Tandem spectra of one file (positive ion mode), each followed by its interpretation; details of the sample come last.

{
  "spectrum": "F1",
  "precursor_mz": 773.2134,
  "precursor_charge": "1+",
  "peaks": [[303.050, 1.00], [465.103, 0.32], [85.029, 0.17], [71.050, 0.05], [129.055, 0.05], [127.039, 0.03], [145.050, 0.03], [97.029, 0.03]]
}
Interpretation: C33H41O21+; most likely C33H40O21 as [M+H]+. No structure assigned. Class: Flavonoids. Estimated probability 1.00. Elutes at 3.9 min.
Chance of each structure for C33H40O21 [M+H]+: 0.08 CC1OC(OC2C(Oc3c(-c4ccc(O)c(O)c4)oc4cc(OC5OC(CO)C(O)C(O)C5O)cc(O)c4c3=O)OC(CO)C(O)C2O)C(O)C(O)C1O; 0.04 CC1OC(OCC2OC(Oc3c(-c4ccc(O)cc4)oc4cc(O)c(OC5OC(CO)C(O)C(O)C5O)c(O)c4c3=O)C(O)C(O)C2O)C(O)C(O)C1O; 0.03 CC1OC(OCC2OC(Oc3cc(O)c4c(=O)c(OC5OC(CO)C(O)C(O)C5O)c(-c5ccc(O)c(O)c5)oc4c3)C(O)C(O)C2O)C(O)C(O)C1O; 0.85 not listed

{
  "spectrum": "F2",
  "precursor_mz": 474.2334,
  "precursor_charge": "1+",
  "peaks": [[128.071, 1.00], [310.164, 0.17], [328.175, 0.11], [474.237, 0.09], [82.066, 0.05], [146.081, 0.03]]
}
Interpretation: Mass differences fit C6H10O4 to 328.175. By mass alone: 82.066 C5H8N+. Formula candidates: C22H36NO10+ (100% of fragment height). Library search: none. Elutes at 3.9 min.

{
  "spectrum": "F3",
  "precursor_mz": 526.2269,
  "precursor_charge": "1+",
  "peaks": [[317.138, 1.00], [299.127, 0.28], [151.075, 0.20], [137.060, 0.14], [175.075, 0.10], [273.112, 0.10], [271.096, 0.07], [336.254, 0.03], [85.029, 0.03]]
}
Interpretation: [M+NH4]+ of C25H32O11; a weak lead is 4,7'-Epoxy-3'-methoxy-4',5,9,9'-lignanetetrol 9'-glucoside, COc1cc(C2Oc3c(O)cc(CCCO)cc3C2COC2OC(CO)C(O)C(O)C2O)ccc1O or something close to it. Class: 2-arylbenzofuran flavonoids. Estimated probability 0.52. Elutes at 3.8 min.
Chance of each structure for C25H32O11 [M+NH4]+: 0.28 4,7'-Epoxy-3'-methoxy-4',5,9,9'-lignanetetrol 9'-glucoside, COc1cc(C2Oc3c(O)cc(CCCO)cc3C2COC2OC(CO)C(O)C(O)C2O)ccc1O; 0.04 Massonianoside D, COc1cc(C2Oc3c(O)cc(CCCO)cc3C2CO)ccc1OC1OC(CO)C(O)C(O)C1O; 0.68 not listed

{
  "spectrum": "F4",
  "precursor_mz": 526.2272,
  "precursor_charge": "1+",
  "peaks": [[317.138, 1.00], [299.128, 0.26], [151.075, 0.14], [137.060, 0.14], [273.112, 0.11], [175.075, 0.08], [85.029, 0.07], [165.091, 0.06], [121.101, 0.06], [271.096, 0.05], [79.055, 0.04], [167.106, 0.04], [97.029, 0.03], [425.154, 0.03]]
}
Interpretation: [M+NH4]+ of C25H32O11; a weak lead is 4,7'-Epoxy-3'-methoxy-4',5,9,9'-lignanetetrol 9'-glucoside, COc1cc(C2Oc3c(O)cc(CCCO)cc3C2COC2OC(CO)C(O)C(O)C2O)ccc1O or something close to it. Class: 2-arylbenzofuran flavonoids. Estimated probability 0.52. Elutes at 3.9 min.
Chance of each structure for C25H32O11 [M+NH4]+: 0.28 4,7'-Epoxy-3'-methoxy-4',5,9,9'-lignanetetrol 9'-glucoside, COc1cc(C2Oc3c(O)cc(CCCO)cc3C2COC2OC(CO)C(O)C(O)C2O)ccc1O; 0.04 Massonianoside D, COc1cc(C2Oc3c(O)cc(CCCO)cc3C2CO)ccc1OC1OC(CO)C(O)C(O)C1O; 0.68 not listed

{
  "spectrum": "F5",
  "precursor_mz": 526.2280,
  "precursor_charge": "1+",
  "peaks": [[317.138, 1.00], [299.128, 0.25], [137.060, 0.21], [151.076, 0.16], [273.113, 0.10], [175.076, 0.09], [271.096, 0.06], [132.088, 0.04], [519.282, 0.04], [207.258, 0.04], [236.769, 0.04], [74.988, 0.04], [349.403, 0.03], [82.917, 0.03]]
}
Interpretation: [M+NH4]+ of C25H32O11; a weak lead is 4,7'-Epoxy-3'-methoxy-4',5,9,9'-lignanetetrol 9'-glucoside, COc1cc(C2Oc3c(O)cc(CCCO)cc3C2COC2OC(CO)C(O)C(O)C2O)ccc1O or something close to it. Class: 2-arylbenzofuran flavonoids. Estimated probability 0.52. Elutes at 4.1 min.
Chance of each structure for C25H32O11 [M+NH4]+: 0.28 4,7'-Epoxy-3'-methoxy-4',5,9,9'-lignanetetrol 9'-glucoside, COc1cc(C2Oc3c(O)cc(CCCO)cc3C2COC2OC(CO)C(O)C(O)C2O)ccc1O; 0.04 Massonianoside D, COc1cc(C2Oc3c(O)cc(CCCO)cc3C2CO)ccc1OC1OC(CO)C(O)C(O)C1O; 0.68 not listed

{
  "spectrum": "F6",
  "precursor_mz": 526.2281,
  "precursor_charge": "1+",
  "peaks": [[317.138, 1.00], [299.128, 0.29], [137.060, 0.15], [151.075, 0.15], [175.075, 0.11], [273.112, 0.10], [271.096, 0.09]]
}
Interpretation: [M+NH4]+ of C25H32O11; a weak lead is 4,7'-Epoxy-3'-methoxy-4',5,9,9'-lignanetetrol 9'-glucoside, COc1cc(C2Oc3c(O)cc(CCCO)cc3C2COC2OC(CO)C(O)C(O)C2O)ccc1O or something close to it. Class: 2-arylbenzofuran flavonoids. Estimated probability 0.52. Elutes at 4.0 min.
Chance of each structure for C25H32O11 [M+NH4]+: 0.28 4,7'-Epoxy-3'-methoxy-4',5,9,9'-lignanetetrol 9'-glucoside, COc1cc(C2Oc3c(O)cc(CCCO)cc3C2COC2OC(CO)C(O)C(O)C2O)ccc1O; 0.04 Massonianoside D, COc1cc(C2Oc3c(O)cc(CCCO)cc3C2CO)ccc1OC1OC(CO)C(O)C(O)C1O; 0.68 not listed

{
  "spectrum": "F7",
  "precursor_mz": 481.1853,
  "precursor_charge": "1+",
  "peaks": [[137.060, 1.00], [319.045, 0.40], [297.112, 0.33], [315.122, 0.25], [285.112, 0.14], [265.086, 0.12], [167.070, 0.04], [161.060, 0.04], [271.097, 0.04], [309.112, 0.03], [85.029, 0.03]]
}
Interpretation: C27H29O8+; most likely C27H28O8 as [M+H]+. No structure assigned. Estimated probability 0.75. Elutes at 4.2 min.

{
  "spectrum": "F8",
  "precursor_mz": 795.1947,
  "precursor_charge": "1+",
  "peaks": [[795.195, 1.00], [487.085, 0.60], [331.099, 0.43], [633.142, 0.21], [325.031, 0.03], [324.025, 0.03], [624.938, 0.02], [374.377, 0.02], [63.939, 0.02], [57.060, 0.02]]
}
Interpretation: Mass differences fit C6H10O5 to 633.142. C33H40NaO21+; most likely C33H40O21 as [M+Na]+. No structure assigned. Class: Flavonoids. Estimated probability 0.72. Elutes at 4.1 min.
Chance of each structure for C33H40O21 [M+Na]+: 0.08 CC1OC(Oc2cc(O)c3c(=O)c(OC4OC(CO)C(O)C(O)C4O)c(-c4ccc(O)c(O)c4)oc3c2)C(O)C(O)C1OC1OC(CO)C(O)C(O)C1O; 0.07 CC1OC(Oc2c(-c3ccc(O)c(O)c3)oc3cc(OC4OC(CO)C(O)C(O)C4O)cc(O)c3c2=O)C(OC2OC(CO)C(O)C(O)C2O)C(O)C1O; 0.06 CC1OC(Oc2c(-c3ccc(O)c(O)c3)oc3cc(OC4OC(CO)C(O)C(O)C4O)cc(O)c3c2=O)C(O)C(O)C1OC1OC(CO)C(O)C(O)C1O; 0.79 not listed

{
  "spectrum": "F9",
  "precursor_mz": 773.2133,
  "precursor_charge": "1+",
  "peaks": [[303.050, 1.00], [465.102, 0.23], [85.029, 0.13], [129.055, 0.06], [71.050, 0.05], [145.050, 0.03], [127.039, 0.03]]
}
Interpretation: C33H41O21+; most likely C33H40O21 as [M+H]+. No structure assigned. Class: Flavonoids. Estimated probability 1.00. Elutes at 3.9 min.
Chance of each structure for C33H40O21 [M+H]+: 0.08 CC1OC(OC2C(Oc3c(-c4ccc(O)c(O)c4)oc4cc(OC5OC(CO)C(O)C(O)C5O)cc(O)c4c3=O)OC(CO)C(O)C2O)C(O)C(O)C1O; 0.04 CC1OC(OCC2OC(Oc3c(-c4ccc(O)cc4)oc4cc(O)c(OC5OC(CO)C(O)C(O)C5O)c(O)c4c3=O)C(O)C(O)C2O)C(O)C(O)C1O; 0.03 CC1OC(OCC2OC(Oc3cc(O)c4c(=O)c(OC5OC(CO)C(O)C(O)C5O)c(-c5ccc(O)c(O)c5)oc4c3)C(O)C(O)C2O)C(O)C(O)C1O; 0.85 not listed

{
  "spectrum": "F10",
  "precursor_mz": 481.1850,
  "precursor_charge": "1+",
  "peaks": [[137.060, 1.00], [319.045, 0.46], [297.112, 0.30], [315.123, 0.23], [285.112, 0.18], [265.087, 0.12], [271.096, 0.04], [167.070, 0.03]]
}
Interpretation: Ion formula probably C27H29O8+. Estimated probability 0.86. Elutes at 4.1 min.

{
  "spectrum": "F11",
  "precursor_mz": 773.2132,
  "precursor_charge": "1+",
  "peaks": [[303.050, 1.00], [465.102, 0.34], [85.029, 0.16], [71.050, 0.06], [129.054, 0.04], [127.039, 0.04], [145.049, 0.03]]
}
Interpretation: C33H41O21+; most likely C33H40O21 as [M+H]+. No structure assigned. Class: Flavonoids. Estimated probability 1.00. Elutes at 3.9 min.
Chance of each structure for C33H40O21 [M+H]+: 0.08 CC1OC(OC2C(Oc3c(-c4ccc(O)c(O)c4)oc4cc(OC5OC(CO)C(O)C(O)C5O)cc(O)c4c3=O)OC(CO)C(O)C2O)C(O)C(O)C1O; 0.04 CC1OC(OCC2OC(Oc3c(-c4ccc(O)cc4)oc4cc(O)c(OC5OC(CO)C(O)C(O)C5O)c(O)c4c3=O)C(O)C(O)C2O)C(O)C(O)C1O; 0.03 CC1OC(OCC2OC(Oc3cc(O)c4c(=O)c(OC5OC(CO)C(O)C(O)C5O)c(-c5ccc(O)c(O)c5)oc4c3)C(O)C(O)C2O)C(O)C(O)C1O; 0.85 not listed

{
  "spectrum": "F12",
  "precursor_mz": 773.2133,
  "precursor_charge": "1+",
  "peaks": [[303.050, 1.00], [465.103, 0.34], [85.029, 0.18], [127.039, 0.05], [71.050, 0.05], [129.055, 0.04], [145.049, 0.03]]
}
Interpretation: C33H41O21+; most likely C33H40O21 as [M+H]+. No structure assigned. Class: Flavonoids. Estimated probability 1.00. Elutes at 3.8 min.
Chance of each structure for C33H40O21 [M+H]+: 0.08 CC1OC(OC2C(Oc3c(-c4ccc(O)c(O)c4)oc4cc(OC5OC(CO)C(O)C(O)C5O)cc(O)c4c3=O)OC(CO)C(O)C2O)C(O)C(O)C1O; 0.04 CC1OC(OCC2OC(Oc3c(-c4ccc(O)cc4)oc4cc(O)c(OC5OC(CO)C(O)C(O)C5O)c(O)c4c3=O)C(O)C(O)C2O)C(O)C(O)C1O; 0.03 CC1OC(OCC2OC(Oc3cc(O)c4c(=O)c(OC5OC(CO)C(O)C(O)C5O)c(-c5ccc(O)c(O)c5)oc4c3)C(O)C(O)C2O)C(O)C(O)C1O; 0.85 not listed

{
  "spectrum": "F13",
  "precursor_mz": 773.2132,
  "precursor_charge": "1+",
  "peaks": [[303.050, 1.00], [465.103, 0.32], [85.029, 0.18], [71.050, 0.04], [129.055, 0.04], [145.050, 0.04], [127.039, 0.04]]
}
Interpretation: C33H41O21+; most likely C33H40O21 as [M+H]+. No structure assigned. Class: Flavonoids. Estimated probability 1.00. Elutes at 3.9 min.
Chance of each structure for C33H40O21 [M+H]+: 0.08 CC1OC(OC2C(Oc3c(-c4ccc(O)c(O)c4)oc4cc(OC5OC(CO)C(O)C(O)C5O)cc(O)c4c3=O)OC(CO)C(O)C2O)C(O)C(O)C1O; 0.04 CC1OC(OCC2OC(Oc3c(-c4ccc(O)cc4)oc4cc(O)c(OC5OC(CO)C(O)C(O)C5O)c(O)c4c3=O)C(O)C(O)C2O)C(O)C(O)C1O; 0.03 CC1OC(OCC2OC(Oc3cc(O)c4c(=O)c(OC5OC(CO)C(O)C(O)C5O)c(-c5ccc(O)c(O)c5)oc4c3)C(O)C(O)C2O)C(O)C(O)C1O; 0.85 not listed

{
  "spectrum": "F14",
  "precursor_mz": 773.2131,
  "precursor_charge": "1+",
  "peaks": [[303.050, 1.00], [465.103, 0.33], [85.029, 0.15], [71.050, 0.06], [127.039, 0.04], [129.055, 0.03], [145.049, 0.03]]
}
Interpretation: C33H41O21+; most likely C33H40O21 as [M+H]+. No structure assigned. Class: Flavonoids. Estimated probability 1.00. Elutes at 3.9 min.
Chance of each structure for C33H40O21 [M+H]+: 0.08 CC1OC(OC2C(Oc3c(-c4ccc(O)c(O)c4)oc4cc(OC5OC(CO)C(O)C(O)C5O)cc(O)c4c3=O)OC(CO)C(O)C2O)C(O)C(O)C1O; 0.04 CC1OC(OCC2OC(Oc3c(-c4ccc(O)cc4)oc4cc(O)c(OC5OC(CO)C(O)C(O)C5O)c(O)c4c3=O)C(O)C(O)C2O)C(O)C(O)C1O; 0.03 CC1OC(OCC2OC(Oc3cc(O)c4c(=O)c(OC5OC(CO)C(O)C(O)C5O)c(-c5ccc(O)c(O)c5)oc4c3)C(O)C(O)C2O)C(O)C(O)C1O; 0.85 not listed

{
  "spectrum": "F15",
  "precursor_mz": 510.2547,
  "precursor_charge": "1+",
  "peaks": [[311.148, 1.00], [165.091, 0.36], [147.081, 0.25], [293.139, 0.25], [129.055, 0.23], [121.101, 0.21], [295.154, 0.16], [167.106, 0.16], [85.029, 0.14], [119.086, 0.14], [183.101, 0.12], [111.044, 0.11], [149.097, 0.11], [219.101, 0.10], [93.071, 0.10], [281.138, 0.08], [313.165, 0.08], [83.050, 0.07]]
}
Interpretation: C22H40NO12+; most likely C22H36O12 as [M+NH4]+. No structure assigned. Estimated probability 0.98. Elutes at 4.2 min.

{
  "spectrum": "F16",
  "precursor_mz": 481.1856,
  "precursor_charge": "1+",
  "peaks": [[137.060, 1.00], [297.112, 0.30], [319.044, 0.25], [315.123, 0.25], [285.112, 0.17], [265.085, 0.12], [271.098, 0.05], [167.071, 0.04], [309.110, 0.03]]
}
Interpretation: Ion formula probably C27H29O8+. Estimated probability 0.86. Elutes at 4.2 min.

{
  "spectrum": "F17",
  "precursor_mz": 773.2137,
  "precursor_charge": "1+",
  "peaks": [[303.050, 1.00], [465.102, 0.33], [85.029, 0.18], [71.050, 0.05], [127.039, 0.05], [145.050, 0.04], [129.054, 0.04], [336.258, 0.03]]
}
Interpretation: C33H41O21+; most likely C33H40O21 as [M+H]+. No structure assigned. Class: Flavonoids. Estimated probability 1.00. Elutes at 4.1 min.
Chance of each structure for C33H40O21 [M+H]+: 0.08 CC1OC(OC2C(Oc3c(-c4ccc(O)c(O)c4)oc4cc(OC5OC(CO)C(O)C(O)C5O)cc(O)c4c3=O)OC(CO)C(O)C2O)C(O)C(O)C1O; 0.04 CC1OC(OCC2OC(Oc3c(-c4ccc(O)cc4)oc4cc(O)c(OC5OC(CO)C(O)C(O)C5O)c(O)c4c3=O)C(O)C(O)C2O)C(O)C(O)C1O; 0.03 CC1OC(OCC2OC(Oc3cc(O)c4c(=O)c(OC5OC(CO)C(O)C(O)C5O)c(-c5ccc(O)c(O)c5)oc4c3)C(O)C(O)C2O)C(O)C(O)C1O; 0.85 not listed

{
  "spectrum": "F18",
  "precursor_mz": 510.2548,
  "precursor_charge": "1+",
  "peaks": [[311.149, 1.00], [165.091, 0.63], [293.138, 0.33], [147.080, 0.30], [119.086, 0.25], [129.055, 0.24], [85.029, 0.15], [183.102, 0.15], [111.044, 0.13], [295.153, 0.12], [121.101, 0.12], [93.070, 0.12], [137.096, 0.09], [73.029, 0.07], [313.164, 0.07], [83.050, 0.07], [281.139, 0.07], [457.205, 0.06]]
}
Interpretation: C22H40NO12+; most likely C22H36O12 as [M+NH4]+. No structure assigned. Estimated probability 0.97. Elutes at 4.2 min.

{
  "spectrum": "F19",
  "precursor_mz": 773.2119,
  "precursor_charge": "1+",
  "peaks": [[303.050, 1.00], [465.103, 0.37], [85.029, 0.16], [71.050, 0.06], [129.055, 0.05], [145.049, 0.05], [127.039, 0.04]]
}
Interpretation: C33H41O21+; most likely C33H40O21 as [M+H]+. No structure assigned. Class: Flavonoids. Estimated probability 1.00. Elutes at 4.1 min.
Chance of each structure for C33H40O21 [M+H]+: 0.08 CC1OC(OC2C(Oc3c(-c4ccc(O)c(O)c4)oc4cc(OC5OC(CO)C(O)C(O)C5O)cc(O)c4c3=O)OC(CO)C(O)C2O)C(O)C(O)C1O; 0.04 CC1OC(OCC2OC(Oc3c(-c4ccc(O)cc4)oc4cc(O)c(OC5OC(CO)C(O)C(O)C5O)c(O)c4c3=O)C(O)C(O)C2O)C(O)C(O)C1O; 0.03 CC1OC(OCC2OC(Oc3cc(O)c4c(=O)c(OC5OC(CO)C(O)C(O)C5O)c(-c5ccc(O)c(O)c5)oc4c3)C(O)C(O)C2O)C(O)C(O)C1O; 0.85 not listed

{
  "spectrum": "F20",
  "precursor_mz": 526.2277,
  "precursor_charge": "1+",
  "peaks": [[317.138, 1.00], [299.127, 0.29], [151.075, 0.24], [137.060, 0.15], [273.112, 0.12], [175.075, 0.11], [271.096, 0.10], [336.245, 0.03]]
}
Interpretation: [M+NH4]+ of C25H32O11; a weak lead is 4,7'-Epoxy-3'-methoxy-4',5,9,9'-lignanetetrol 9'-glucoside, COc1cc(C2Oc3c(O)cc(CCCO)cc3C2COC2OC(CO)C(O)C(O)C2O)ccc1O or something close to it. Class: 2-arylbenzofuran flavonoids. Estimated probability 0.52. Elutes at 4.0 min.
Chance of each structure for C25H32O11 [M+NH4]+: 0.28 4,7'-Epoxy-3'-methoxy-4',5,9,9'-lignanetetrol 9'-glucoside, COc1cc(C2Oc3c(O)cc(CCCO)cc3C2COC2OC(CO)C(O)C(O)C2O)ccc1O; 0.04 Massonianoside D, COc1cc(C2Oc3c(O)cc(CCCO)cc3C2CO)ccc1OC1OC(CO)C(O)C(O)C1O; 0.68 not listed

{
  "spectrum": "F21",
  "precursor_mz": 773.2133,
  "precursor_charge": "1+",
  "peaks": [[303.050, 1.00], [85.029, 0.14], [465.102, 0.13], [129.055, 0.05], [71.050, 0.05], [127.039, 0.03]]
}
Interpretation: C33H41O21+; most likely C33H40O21 as [M+H]+. No structure assigned. Class: Flavonoids. Estimated probability 1.00. Elutes at 4.0 min.
Chance of each structure for C33H40O21 [M+H]+: 0.08 CC1OC(OC2C(Oc3c(-c4ccc(O)c(O)c4)oc4cc(OC5OC(CO)C(O)C(O)C5O)cc(O)c4c3=O)OC(CO)C(O)C2O)C(O)C(O)C1O; 0.04 CC1OC(OCC2OC(Oc3c(-c4ccc(O)cc4)oc4cc(O)c(OC5OC(CO)C(O)C(O)C5O)c(O)c4c3=O)C(O)C(O)C2O)C(O)C(O)C1O; 0.03 CC1OC(OCC2OC(Oc3cc(O)c4c(=O)c(OC5OC(CO)C(O)C(O)C5O)c(-c5ccc(O)c(O)c5)oc4c3)C(O)C(O)C2O)C(O)C(O)C1O; 0.85 not listed

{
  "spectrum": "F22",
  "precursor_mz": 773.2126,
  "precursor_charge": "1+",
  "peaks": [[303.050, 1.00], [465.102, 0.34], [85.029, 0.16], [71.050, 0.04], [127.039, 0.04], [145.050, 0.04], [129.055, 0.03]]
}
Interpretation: C33H41O21+; most likely C33H40O21 as [M+H]+. No structure assigned. Class: Flavonoids. Estimated probability 1.00. Elutes at 4.1 min.
Chance of each structure for C33H40O21 [M+H]+: 0.08 CC1OC(OC2C(Oc3c(-c4ccc(O)c(O)c4)oc4cc(OC5OC(CO)C(O)C(O)C5O)cc(O)c4c3=O)OC(CO)C(O)C2O)C(O)C(O)C1O; 0.04 CC1OC(OCC2OC(Oc3c(-c4ccc(O)cc4)oc4cc(O)c(OC5OC(CO)C(O)C(O)C5O)c(O)c4c3=O)C(O)C(O)C2O)C(O)C(O)C1O; 0.03 CC1OC(OCC2OC(Oc3cc(O)c4c(=O)c(OC5OC(CO)C(O)C(O)C5O)c(-c5ccc(O)c(O)c5)oc4c3)C(O)C(O)C2O)C(O)C(O)C1O; 0.85 not listed

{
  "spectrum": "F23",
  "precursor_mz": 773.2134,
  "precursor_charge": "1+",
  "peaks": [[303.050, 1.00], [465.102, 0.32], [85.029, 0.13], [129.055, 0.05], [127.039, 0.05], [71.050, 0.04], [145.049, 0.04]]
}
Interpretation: C33H41O21+; most likely C33H40O21 as [M+H]+. No structure assigned. Class: Flavonoids. Estimated probability 1.00. Elutes at 3.9 min.
Chance of each structure for C33H40O21 [M+H]+: 0.08 CC1OC(OC2C(Oc3c(-c4ccc(O)c(O)c4)oc4cc(OC5OC(CO)C(O)C(O)C5O)cc(O)c4c3=O)OC(CO)C(O)C2O)C(O)C(O)C1O; 0.04 CC1OC(OCC2OC(Oc3c(-c4ccc(O)cc4)oc4cc(O)c(OC5OC(CO)C(O)C(O)C5O)c(O)c4c3=O)C(O)C(O)C2O)C(O)C(O)C1O; 0.03 CC1OC(OCC2OC(Oc3cc(O)c4c(=O)c(OC5OC(CO)C(O)C(O)C5O)c(-c5ccc(O)c(O)c5)oc4c3)C(O)C(O)C2O)C(O)C(O)C1O; 0.85 not listed

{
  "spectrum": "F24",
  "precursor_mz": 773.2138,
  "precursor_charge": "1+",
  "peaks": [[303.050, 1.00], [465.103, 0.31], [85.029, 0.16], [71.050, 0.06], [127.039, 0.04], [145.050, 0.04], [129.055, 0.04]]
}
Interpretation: C33H41O21+; most likely C33H40O21 as [M+H]+. No structure assigned. Class: Flavonoids. Estimated probability 1.00. Elutes at 4.1 min.
Chance of each structure for C33H40O21 [M+H]+: 0.08 CC1OC(OC2C(Oc3c(-c4ccc(O)c(O)c4)oc4cc(OC5OC(CO)C(O)C(O)C5O)cc(O)c4c3=O)OC(CO)C(O)C2O)C(O)C(O)C1O; 0.04 CC1OC(OCC2OC(Oc3c(-c4ccc(O)cc4)oc4cc(O)c(OC5OC(CO)C(O)C(O)C5O)c(O)c4c3=O)C(O)C(O)C2O)C(O)C(O)C1O; 0.03 CC1OC(OCC2OC(Oc3cc(O)c4c(=O)c(OC5OC(CO)C(O)C(O)C5O)c(-c5ccc(O)c(O)c5)oc4c3)C(O)C(O)C2O)C(O)C(O)C1O; 0.85 not listed

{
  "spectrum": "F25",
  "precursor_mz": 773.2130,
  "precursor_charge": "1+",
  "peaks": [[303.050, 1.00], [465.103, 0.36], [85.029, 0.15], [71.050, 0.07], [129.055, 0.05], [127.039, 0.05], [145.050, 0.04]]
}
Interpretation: C33H41O21+; most likely C33H40O21 as [M+H]+. No structure assigned. Class: Flavonoids. Estimated probability 0.99. Elutes at 4.1 min.
Chance of each structure for C33H40O21 [M+H]+: 0.08 CC1OC(OC2C(Oc3c(-c4ccc(O)c(O)c4)oc4cc(OC5OC(CO)C(O)C(O)C5O)cc(O)c4c3=O)OC(CO)C(O)C2O)C(O)C(O)C1O; 0.04 CC1OC(OCC2OC(Oc3c(-c4ccc(O)cc4)oc4cc(O)c(OC5OC(CO)C(O)C(O)C5O)c(O)c4c3=O)C(O)C(O)C2O)C(O)C(O)C1O; 0.03 CC1OC(OCC2OC(Oc3cc(O)c4c(=O)c(OC5OC(CO)C(O)C(O)C5O)c(-c5ccc(O)c(O)c5)oc4c3)C(O)C(O)C2O)C(O)C(O)C1O; 0.85 not listed

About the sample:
Sample origin: Acacia paradoxa
Mass spectrometer: Orbitrap Fusion
Sample metadata: setting: botanical garden, adult live plants
Dataset: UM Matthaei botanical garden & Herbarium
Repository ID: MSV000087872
